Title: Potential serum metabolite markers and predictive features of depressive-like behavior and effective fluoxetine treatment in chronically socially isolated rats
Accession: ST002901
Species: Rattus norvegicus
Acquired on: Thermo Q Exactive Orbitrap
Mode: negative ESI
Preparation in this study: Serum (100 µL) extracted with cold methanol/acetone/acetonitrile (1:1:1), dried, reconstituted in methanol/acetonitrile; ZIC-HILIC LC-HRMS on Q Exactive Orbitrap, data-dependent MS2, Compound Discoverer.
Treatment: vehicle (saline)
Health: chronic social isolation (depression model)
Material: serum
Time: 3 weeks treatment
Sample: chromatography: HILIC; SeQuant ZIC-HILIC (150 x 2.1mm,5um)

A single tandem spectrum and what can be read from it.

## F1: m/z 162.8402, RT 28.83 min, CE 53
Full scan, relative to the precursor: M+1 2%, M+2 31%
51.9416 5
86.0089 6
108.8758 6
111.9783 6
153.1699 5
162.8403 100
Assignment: Reads as inorganic or metal-containing ion. Estimated probability 0.65.
